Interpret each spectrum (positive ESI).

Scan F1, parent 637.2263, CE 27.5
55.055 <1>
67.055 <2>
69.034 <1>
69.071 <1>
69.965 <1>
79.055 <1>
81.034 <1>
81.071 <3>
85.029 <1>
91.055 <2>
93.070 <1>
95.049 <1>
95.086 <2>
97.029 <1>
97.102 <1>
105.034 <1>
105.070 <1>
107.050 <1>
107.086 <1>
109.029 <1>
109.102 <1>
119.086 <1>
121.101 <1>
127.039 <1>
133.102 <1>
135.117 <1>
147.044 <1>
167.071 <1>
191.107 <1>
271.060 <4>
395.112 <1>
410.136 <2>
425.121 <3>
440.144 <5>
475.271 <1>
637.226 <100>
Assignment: Small ions: 91.055 C7H7+, 81.071 C6H9+, 67.055 C5H7+. Often a marker: 91.055 (benzyl or tropylium); isomers are possible. Ranked ion formulas (unconfirmed): C32H38NaO12+ 0.15.

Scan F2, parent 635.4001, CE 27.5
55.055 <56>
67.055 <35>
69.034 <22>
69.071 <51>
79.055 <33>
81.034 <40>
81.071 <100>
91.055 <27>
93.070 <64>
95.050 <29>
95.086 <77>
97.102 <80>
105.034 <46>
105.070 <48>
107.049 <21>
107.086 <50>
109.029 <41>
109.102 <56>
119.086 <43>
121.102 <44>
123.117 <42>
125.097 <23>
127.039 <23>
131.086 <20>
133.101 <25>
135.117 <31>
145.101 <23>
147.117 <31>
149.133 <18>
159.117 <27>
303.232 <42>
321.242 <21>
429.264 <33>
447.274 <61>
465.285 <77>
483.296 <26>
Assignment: Small ions: 97.102 C7H13+, 95.086 C7H11+, 81.071 C6H9+.

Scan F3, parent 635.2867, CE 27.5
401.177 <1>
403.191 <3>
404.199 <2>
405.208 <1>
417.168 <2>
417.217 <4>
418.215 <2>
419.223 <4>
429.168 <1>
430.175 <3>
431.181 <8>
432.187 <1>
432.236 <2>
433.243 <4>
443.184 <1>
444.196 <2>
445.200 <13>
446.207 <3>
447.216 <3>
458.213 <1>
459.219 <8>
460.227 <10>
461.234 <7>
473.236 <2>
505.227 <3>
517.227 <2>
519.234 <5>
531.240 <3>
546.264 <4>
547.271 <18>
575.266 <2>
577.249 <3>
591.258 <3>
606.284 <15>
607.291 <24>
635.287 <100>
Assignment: Precursor loses CO to 607.291, C2H4O2 to 575.266, C6H10O5 to 473.236. Ion C37H39N4O6+, likely [M+H]+ of C37H38N4O6; structure open.

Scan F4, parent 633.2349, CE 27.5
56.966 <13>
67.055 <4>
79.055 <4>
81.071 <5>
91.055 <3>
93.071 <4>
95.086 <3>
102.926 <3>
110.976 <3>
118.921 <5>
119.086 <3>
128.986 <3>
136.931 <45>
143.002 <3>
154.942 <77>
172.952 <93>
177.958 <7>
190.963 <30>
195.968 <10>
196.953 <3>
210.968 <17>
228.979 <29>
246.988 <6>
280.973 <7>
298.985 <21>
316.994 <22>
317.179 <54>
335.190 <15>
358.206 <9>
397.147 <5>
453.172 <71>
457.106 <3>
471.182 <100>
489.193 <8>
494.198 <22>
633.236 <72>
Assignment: Precursor loses C6H10O5 to 471.182, C6H12O6 to 453.172.

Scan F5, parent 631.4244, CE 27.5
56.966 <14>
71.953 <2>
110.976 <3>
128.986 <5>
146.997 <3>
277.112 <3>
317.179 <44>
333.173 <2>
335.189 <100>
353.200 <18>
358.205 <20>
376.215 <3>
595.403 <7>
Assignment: Ranked ion formulas (unconfirmed): C34H65O6P2+ 0.24.

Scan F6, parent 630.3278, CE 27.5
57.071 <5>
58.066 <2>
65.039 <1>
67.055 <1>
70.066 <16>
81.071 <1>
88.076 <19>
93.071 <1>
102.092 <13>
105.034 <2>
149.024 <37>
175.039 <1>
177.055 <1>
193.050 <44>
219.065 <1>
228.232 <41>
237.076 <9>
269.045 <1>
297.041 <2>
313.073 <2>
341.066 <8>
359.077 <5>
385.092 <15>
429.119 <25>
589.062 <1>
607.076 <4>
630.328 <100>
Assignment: Small ions: 102.092 C5H12NO+, 88.076 C4H10NO+, 70.066 C4H8N+. Often a marker: 70.066 (proline immonium); isomers are possible. Ranked ion formulas (unconfirmed): C34H48NO10+ 0.54.

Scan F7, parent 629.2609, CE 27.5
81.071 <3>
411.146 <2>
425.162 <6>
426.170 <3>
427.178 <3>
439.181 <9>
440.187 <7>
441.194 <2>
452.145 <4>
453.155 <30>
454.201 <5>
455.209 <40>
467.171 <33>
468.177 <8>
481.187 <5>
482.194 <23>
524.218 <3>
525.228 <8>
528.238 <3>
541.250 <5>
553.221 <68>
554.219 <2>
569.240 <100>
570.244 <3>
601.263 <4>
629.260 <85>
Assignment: Precursor loses C2H4O2 to 569.240. Tentative composition C34H37N4O8+.

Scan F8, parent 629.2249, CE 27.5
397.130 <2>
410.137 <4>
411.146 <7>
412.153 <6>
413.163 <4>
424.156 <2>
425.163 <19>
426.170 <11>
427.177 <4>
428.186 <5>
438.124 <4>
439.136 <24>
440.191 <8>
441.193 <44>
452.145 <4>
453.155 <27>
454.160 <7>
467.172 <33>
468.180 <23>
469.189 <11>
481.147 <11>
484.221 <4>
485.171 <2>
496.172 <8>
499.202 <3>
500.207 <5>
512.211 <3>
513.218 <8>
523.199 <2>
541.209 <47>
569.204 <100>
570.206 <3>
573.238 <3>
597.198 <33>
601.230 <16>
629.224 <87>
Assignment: Precursor loses CO to 601.230, CH4O to 597.198, C2H4O2 to 569.204, C6H10O5 to 467.172. Tentative composition C33H33N4O9+.

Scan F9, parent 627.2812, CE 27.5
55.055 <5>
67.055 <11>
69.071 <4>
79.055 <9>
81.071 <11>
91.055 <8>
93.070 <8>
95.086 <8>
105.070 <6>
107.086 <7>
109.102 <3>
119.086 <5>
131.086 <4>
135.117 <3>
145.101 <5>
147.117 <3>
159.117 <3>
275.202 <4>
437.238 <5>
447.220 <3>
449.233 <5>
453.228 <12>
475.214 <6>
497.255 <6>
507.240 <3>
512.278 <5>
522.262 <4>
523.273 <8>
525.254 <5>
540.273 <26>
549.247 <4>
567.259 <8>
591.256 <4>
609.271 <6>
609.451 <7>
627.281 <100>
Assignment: Precursor loses H2O to 609.271, C6H12O6 to 447.220. Tentative composition C35H39N4O7+.

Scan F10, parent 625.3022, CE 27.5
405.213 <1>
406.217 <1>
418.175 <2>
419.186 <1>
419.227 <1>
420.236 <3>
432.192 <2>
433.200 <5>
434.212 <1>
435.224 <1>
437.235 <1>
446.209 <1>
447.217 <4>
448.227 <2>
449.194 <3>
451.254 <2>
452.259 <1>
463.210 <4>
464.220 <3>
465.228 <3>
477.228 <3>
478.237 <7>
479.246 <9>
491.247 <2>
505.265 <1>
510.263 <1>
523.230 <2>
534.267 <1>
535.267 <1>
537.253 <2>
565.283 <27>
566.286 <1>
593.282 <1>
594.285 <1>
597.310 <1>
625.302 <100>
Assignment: Precursor loses C2H4O2 to 565.283, C6H10O4 to 479.246.

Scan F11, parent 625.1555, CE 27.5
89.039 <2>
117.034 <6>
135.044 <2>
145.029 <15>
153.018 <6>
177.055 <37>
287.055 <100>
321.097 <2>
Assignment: Tentatively COc1cc(C=CC(=O)OCC2OC(Oc3cc(O)c4c(=O)cc(-c5ccc(O)c(O)c5)oc4c3)C(O)C(O)C2O)ccc1O or a related isomer (C31H28O14, [M+H]+). Class: Flavonoids.
Candidates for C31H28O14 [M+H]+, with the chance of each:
- 0.11 COc1cc(C=CC(=O)OCC2OC(Oc3cc(O)c4c(=O)cc(-c5ccc(O)c(O)c5)oc4c3)C(O)C(O)C2O)ccc1O
- 0.89 other

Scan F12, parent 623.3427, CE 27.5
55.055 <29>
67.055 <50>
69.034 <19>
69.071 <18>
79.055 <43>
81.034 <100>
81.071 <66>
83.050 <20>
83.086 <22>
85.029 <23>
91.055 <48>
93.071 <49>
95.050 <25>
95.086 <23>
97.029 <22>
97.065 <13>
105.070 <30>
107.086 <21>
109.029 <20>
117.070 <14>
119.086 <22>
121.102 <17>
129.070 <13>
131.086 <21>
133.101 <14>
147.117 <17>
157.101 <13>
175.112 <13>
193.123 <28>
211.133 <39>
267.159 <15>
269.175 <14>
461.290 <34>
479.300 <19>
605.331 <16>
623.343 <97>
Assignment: Precursor loses H2O to 605.331, C6H10O5 to 461.290. Tentative composition C33H51O11+.

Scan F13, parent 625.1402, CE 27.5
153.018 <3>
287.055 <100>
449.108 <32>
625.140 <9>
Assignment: Precursor loses C6H8O6 to 449.108. Ion C27H29O17+, likely [M+H]+ of C27H28O17; structure open.
Candidates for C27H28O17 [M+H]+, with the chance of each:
- 0.08 O=C(O)C1OC(OC2C(Oc3cc(O)c4c(=O)cc(-c5ccc(O)c(O)c5)oc4c3)OC(CO)C(O)C2O)C(O)C(O)C1O
- 0.06 O=C(O)C1OC(OCC2OC(Oc3cc(O)c4c(=O)cc(-c5ccc(O)c(O)c5)oc4c3)C(O)C(O)C2O)C(O)C(O)C1O
- 0.03 Kaempferol 3-glucuronide-7-glucoside, O=C(O)C1OC(Oc2c(-c3ccc(O)cc3)oc3cc(OC4OC(CO)C(O)C(O)C4O)cc(O)c3c2=O)C(O)C(O)C1O
- 0.83 other

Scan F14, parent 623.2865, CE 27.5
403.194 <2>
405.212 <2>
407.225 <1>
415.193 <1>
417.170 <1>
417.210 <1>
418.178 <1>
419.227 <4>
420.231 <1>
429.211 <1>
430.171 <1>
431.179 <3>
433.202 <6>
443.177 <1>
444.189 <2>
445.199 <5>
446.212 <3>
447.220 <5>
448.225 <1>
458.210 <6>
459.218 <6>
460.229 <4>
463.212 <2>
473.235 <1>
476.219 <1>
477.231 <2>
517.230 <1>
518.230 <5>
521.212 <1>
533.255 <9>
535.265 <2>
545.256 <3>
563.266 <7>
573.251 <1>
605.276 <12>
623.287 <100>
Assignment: Precursor loses H2O to 605.276, C2H4O2 to 563.266, C6H10O4 to 477.231. Tentative composition C36H39N4O6+.

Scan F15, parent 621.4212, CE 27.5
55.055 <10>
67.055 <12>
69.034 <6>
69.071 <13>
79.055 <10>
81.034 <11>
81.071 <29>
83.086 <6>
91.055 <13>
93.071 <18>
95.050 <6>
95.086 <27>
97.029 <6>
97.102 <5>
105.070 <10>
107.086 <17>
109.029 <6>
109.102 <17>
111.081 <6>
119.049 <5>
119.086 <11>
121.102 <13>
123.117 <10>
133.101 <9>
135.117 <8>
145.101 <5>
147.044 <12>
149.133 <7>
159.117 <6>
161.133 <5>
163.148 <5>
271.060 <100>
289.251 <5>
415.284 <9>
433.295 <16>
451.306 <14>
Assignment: Small ions: 95.086 C7H11+, 93.071 C7H9+, 81.071 C6H9+.

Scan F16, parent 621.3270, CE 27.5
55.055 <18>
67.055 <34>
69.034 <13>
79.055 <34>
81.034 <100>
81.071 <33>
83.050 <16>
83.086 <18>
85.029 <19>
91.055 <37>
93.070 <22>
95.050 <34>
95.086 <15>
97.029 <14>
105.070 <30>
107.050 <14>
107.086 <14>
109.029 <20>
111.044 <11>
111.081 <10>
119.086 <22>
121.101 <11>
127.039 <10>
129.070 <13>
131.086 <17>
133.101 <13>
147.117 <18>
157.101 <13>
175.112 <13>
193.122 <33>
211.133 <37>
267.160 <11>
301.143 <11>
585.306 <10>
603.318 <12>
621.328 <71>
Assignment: Precursor loses H2O to 603.318. Tentative composition C33H49O11+.

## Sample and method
Organism listed for the study: Salix chienii
Acquired on: Q Exactive
Project: Reference metabolome of Salix chienii, several tissues, redundant spectra removed
